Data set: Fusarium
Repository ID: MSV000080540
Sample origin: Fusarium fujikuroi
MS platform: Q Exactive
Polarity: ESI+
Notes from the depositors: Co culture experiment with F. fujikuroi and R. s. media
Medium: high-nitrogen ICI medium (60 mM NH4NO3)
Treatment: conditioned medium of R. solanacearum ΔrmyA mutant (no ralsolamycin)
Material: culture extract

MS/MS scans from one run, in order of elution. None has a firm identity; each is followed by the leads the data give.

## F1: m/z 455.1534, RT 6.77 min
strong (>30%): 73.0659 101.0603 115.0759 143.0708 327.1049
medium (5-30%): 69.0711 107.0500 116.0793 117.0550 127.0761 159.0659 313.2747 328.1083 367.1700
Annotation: Fragments with one fitting formula: 117.0550 C5H9O3+, 107.0500 C7H7O+, 73.0659 C4H9O+, 69.0711 C5H9+.

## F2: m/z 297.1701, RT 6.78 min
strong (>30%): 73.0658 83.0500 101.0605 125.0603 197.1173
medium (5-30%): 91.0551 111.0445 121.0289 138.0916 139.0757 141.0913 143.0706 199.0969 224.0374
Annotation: Fragments with one fitting formula: 101.0605 C5H9O2+, 91.0551 C7H7+, 83.0500 C5H7O+, 73.0658 C4H9O+. Possible markers: 91.0551 (benzyl or tropylium).

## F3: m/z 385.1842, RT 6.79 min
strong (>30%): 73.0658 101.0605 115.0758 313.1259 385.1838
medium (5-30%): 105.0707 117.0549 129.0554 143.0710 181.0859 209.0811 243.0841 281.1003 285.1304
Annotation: Fragments with one fitting formula: 117.0549 C5H9O3+, 105.0707 C8H9+, 101.0605 C5H9O2+, 73.0658 C4H9O+. Tentative formulas, best first: C17H30NaO8+ 0.09.

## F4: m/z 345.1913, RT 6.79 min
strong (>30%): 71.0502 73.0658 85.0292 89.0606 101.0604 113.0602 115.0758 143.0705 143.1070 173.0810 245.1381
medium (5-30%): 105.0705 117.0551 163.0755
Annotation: Fragments with one fitting formula: 117.0551 C5H9O3+, 105.0705 C8H9+, 89.0606 C4H9O2+, 85.0292 C4H5O2+, 73.0658 C4H9O+, 71.0502 C4H7O+. Possible markers: 89.0606 (polyethylene glycol unit). Tentative formulas, best first: C18H25N4O3+ 0.08.

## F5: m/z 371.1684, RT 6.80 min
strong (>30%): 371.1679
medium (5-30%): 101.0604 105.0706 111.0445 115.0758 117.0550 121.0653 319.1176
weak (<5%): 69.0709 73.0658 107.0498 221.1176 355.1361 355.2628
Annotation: Fragments with one fitting formula: 117.0550 C5H9O3+, 105.0706 C8H9+, 101.0604 C5H9O2+, 73.0658 C4H9O+, 69.0709 C5H9+.

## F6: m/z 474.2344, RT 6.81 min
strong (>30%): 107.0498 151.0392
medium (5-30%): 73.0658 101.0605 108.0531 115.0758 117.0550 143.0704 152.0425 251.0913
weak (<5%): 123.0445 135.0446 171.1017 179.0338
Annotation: Fragments with one fitting formula: 117.0550 C5H9O3+, 101.0605 C5H9O2+, 73.0658 C4H9O+.

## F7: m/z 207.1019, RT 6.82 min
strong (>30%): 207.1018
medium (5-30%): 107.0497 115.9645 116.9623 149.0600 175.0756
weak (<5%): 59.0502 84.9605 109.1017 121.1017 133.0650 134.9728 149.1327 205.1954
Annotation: Neutral losses: CH4O to 175.0756, C3H2O3 to 121.1017. Fragments with one fitting formula: 121.1017 C9H13+, 109.1017 C8H13+, 59.0502 C3H7O+.

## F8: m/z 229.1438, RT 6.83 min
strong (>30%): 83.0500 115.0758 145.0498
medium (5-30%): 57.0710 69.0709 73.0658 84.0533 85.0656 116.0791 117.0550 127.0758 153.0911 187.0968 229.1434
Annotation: Ion formula probably C12H21O4+. The call may need more than this one scan.
Assigned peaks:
- 57.0710: C4H9+
- 69.0709: C5H9+
- 73.0658: C4H9O+
- 83.0500: C5H7O+
- 85.0656: C5H9O+
- 115.0758: C6H11O2+
- 117.0550: C5H9O3+
- 127.0758: C7H11O2+
- 145.0498: C6H9O4+
- 153.0911: C9H13O2+
- 187.0968: C9H15O4+

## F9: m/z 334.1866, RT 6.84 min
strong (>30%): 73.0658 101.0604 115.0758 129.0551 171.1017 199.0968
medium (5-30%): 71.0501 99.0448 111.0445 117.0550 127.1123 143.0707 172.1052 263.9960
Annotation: Tentative formulas, best first: C15H28NO7+ 0.69. Assuming C15H28NO7+: peaks explained: 199.0968 C10H15O4+, 171.1017 C9H15O3+, 129.0551 C6H9O3+, 127.1123 C8H15O+, 117.0550 C5H9O3+, 115.0758 C6H11O2+, 111.0445 C6H7O2+, 101.0604 C5H9O2+, 99.0448 C5H7O2+, 73.0658 C4H9O+, 71.0501 C4H7O+.

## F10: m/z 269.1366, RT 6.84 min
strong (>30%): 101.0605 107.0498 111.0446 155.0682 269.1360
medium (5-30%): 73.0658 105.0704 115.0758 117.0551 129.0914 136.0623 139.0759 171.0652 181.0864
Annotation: Fragments with one fitting formula: 117.0551 C5H9O3+, 105.0704 C8H9+, 101.0605 C5H9O2+, 73.0658 C4H9O+.

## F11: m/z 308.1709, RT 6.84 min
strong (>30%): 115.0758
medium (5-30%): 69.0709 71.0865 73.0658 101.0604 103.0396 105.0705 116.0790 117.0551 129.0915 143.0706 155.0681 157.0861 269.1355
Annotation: Ion formula probably C13H26NO7+. This ion alone may not settle the call.
Assigned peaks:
- 69.0709: C5H9+
- 71.0865: C5H11+
- 73.0658: C4H9O+
- 101.0604: C5H9O2+
- 103.0396: C4H7O3+
- 105.0705: C8H9+
- 115.0758: C6H11O2+
- 117.0551: C5H9O3+
- 129.0915: C7H13O2+
- 157.0861: C8H13O3+

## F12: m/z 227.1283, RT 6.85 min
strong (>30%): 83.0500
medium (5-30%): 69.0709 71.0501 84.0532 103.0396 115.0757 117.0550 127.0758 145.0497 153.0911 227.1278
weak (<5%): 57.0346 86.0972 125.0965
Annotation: Ion formula probably C12H19O4+.
Assigned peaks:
- 69.0709: C5H9+
- 71.0501: C4H7O+
- 83.0500: C5H7O+
- 103.0396: C4H7O3+
- 115.0757: C6H11O2+
- 117.0550: C5H9O3+
- 125.0965: C8H13O+
- 127.0758: C7H11O2+
- 145.0497: C6H9O4+
- 153.0911: C9H13O2+
- 227.1278: precursor

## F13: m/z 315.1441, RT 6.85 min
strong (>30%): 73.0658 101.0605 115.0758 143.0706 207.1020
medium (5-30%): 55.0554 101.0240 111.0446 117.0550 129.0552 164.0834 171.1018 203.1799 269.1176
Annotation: Tentative formulas, best first: C15H23O7+ 0.79. If right, neutral C15H22O7, [M+H]+. Assuming C15H23O7+: assigned ions: 207.1020 C12H15O3+, 171.1018 C9H15O3+, 129.0552 C6H9O3+, 117.0550 C5H9O3+, 115.0758 C6H11O2+, 111.0446 C6H7O2+, 101.0605 C5H9O2+, 101.0240 C4H5O3+, 73.0658 C4H9O+, 55.0554 C4H7+.

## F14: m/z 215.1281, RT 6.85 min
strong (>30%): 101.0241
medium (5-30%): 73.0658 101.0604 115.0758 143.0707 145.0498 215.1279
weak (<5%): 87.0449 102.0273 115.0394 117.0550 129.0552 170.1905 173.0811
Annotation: Ion formula probably C11H19O4+. The call may need more than this one scan.
Assigned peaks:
- 73.0658: C4H9O+
- 87.0449: C4H7O2+
- 101.0241: C4H5O3+
- 101.0604: C5H9O2+
- 115.0394: C5H7O3+
- 115.0758: C6H11O2+
- 117.0550: C5H9O3+
- 129.0552: C6H9O3+
- 145.0498: C6H9O4+
- 215.1279: precursor

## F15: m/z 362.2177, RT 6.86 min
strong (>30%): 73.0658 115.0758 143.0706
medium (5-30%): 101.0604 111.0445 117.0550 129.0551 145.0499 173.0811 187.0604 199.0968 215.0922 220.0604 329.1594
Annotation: Tentative formulas, best first: C17H32NO7+ 0.61. Assuming C17H32NO7+: peaks explained: 215.0922 C10H15O5+, 199.0968 C10H15O4+, 187.0604 C8H11O5+, 173.0811 C8H13O4+, 145.0499 C6H9O4+, 129.0551 C6H9O3+, 117.0550 C5H9O3+, 115.0758 C6H11O2+, 111.0445 C6H7O2+, 101.0604 C5H9O2+, 73.0658 C4H9O+.

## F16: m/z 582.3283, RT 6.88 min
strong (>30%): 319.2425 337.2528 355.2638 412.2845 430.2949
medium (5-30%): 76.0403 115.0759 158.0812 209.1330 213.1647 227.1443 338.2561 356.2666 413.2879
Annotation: Fragments with one fitting formula: 76.0403 C2H6NO2+.

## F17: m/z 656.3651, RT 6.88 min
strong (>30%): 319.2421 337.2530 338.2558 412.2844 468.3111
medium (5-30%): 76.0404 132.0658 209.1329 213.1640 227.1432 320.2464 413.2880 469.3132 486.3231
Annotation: Fragments with one fitting formula: 132.0658 C5H10NO3+, 76.0404 C2H6NO2+. Tentative formulas, best first: C33H54NO12+ 0.21.

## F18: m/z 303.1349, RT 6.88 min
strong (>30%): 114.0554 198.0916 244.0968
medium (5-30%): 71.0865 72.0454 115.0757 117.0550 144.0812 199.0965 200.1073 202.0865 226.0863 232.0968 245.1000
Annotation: Ion formula probably C16H19N2O4+.
Assigned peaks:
- 71.0865: C5H11+
- 72.0454: C3H6NO+
- 114.0554: C5H8NO2+
- 115.0757: C6H11O2+
- 117.0550: C5H9O3+
- 144.0812: C10H10N+
- 198.0916: C13H12NO+
- 200.1073: C13H14NO+
- 202.0865: C12H12NO2+
- 226.0863: C14H12NO2+
- 232.0968: C13H14NO3+
- 244.0968: C14H14NO3+

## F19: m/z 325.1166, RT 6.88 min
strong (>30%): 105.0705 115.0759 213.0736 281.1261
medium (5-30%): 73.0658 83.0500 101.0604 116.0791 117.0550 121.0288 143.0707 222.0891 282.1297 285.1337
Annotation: Fragments with one fitting formula: 117.0550 C5H9O3+, 105.0705 C8H9+, 101.0604 C5H9O2+, 83.0500 C5H7O+, 73.0658 C4H9O+.

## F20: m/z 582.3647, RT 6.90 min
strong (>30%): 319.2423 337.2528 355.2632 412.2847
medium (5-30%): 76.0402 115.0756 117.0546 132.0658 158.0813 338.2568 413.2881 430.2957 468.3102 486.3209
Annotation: Fragments with one fitting formula: 132.0658 C5H10NO3+, 117.0546 C5H9O3+, 76.0402 C2H6NO2+.

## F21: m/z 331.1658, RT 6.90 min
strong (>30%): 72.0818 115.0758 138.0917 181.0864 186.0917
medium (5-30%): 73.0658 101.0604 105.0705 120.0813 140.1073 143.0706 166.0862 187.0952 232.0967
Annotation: Fragments with one fitting formula: 120.0813 C8H10N+, 105.0705 C8H9+, 101.0604 C5H9O2+, 73.0658 C4H9O+, 72.0818 C4H10N+. Possible markers: 120.0813 (phenylalanine immonium). Tentative formulas, best first: C18H23N2O4+ 0.43.

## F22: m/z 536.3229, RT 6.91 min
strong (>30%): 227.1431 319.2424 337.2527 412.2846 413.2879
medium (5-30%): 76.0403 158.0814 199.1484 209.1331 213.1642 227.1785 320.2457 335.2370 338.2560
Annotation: Fragments with one fitting formula: 76.0403 C2H6NO2+.

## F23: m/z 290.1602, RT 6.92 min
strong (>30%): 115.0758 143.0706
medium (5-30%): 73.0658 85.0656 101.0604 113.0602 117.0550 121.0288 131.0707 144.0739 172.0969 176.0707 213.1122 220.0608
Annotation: Ion C13H24NO6+, likely [M+NH4]+ of C13H20O6; structure open.
Assigned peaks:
- 73.0658: C4H9O+
- 85.0656: C5H9O+
- 101.0604: C5H9O2+
- 113.0602: C6H9O2+
- 115.0758: C6H11O2+
- 117.0550: C5H9O3+
- 121.0288: C7H5O2+
- 131.0707: C6H11O3+
- 172.0969: C8H14NO3+
- 176.0707: C10H10NO2+
- 213.1122: C11H17O4+

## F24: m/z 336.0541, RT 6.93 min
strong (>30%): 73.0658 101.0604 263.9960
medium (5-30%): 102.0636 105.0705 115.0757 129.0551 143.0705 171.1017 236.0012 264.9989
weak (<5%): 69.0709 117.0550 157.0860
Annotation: Tentative formulas, best first: C15H14NO6S+ 0.61. If right, neutral C15H13NO6S, [M+H]+. Assuming C15H14NO6S+: fragments: 263.9960 C11H6NO5S+, 236.0012 C10H6NO4S+, 129.0551 C6H9O3+, 117.0550 C5H9O3+, 105.0705 C8H9+, 101.0604 C5H9O2+.

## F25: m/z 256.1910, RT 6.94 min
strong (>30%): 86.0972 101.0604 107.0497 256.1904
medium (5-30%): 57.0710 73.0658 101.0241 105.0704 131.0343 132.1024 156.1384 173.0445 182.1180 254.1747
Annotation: Ion C14H26NO3+, likely [M+H]+ of C14H25NO3; structure open. Class: Carboxylic acids and derivatives.
Assigned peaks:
- 57.0710: C4H9+
- 73.0658: C4H9O+
- 86.0972: C5H12N+
- 101.0241: C4H5O3+
- 101.0604: C5H9O2+
- 105.0704: C8H9+
- 107.0497: C7H7O+
- 132.1024: C6H14NO2+
- 156.1384: C9H18NO+
- 182.1180: C10H16NO2+
- 256.1904: precursor

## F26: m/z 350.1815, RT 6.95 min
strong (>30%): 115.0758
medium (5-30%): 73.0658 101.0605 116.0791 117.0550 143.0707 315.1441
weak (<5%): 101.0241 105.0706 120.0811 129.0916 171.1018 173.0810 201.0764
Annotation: Ion C15H28NO8+, likely [M+NH4]+ of C15H24O8; structure open.
Assigned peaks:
- 73.0658: C4H9O+
- 101.0605: C5H9O2+
- 105.0706: C8H9+
- 115.0758: C6H11O2+
- 117.0550: C5H9O3+
- 173.0810: C8H13O4+
- 315.1441: C15H23O7+

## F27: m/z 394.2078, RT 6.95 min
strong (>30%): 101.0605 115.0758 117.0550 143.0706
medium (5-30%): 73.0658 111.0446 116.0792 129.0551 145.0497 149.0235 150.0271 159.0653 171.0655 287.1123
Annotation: Ion formula probably C17H32NO9+.
Assigned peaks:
- 73.0658: C4H9O+
- 101.0605: C5H9O2+
- 111.0446: C6H7O2+
- 115.0758: C6H11O2+
- 117.0550: C5H9O3+
- 129.0551: C6H9O3+
- 145.0497: C6H9O4+
- 149.0235: C8H5O3+
- 159.0653: C7H11O4+
- 171.0655: C8H11O4+

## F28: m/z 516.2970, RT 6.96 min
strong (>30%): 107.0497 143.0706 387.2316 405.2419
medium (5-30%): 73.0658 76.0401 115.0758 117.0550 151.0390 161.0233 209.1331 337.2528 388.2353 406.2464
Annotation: Fragments with one fitting formula: 117.0550 C5H9O3+, 76.0401 C2H6NO2+, 73.0658 C4H9O+. Tentative formulas, best first: C29H42NO7+ 0.40.

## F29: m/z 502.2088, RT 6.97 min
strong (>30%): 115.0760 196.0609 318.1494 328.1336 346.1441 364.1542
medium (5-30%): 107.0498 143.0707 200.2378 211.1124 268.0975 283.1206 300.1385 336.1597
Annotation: Ion formula probably C26H32NO9+. A better scan would help confirm this.
Assigned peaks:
- 107.0498: C7H7O+
- 115.0760: C6H11O2+
- 196.0609: C9H10NO4+
- 211.1124: C15H15O+
- 268.0975: C16H14NO3+
- 300.1385: C18H20O4+•
- 318.1494: C21H20NO2+
- 328.1336: C19H20O5+•
- 336.1597: C21H22NO3+
- 346.1441: C19H22O6+•
- 364.1542: C22H22NO4+
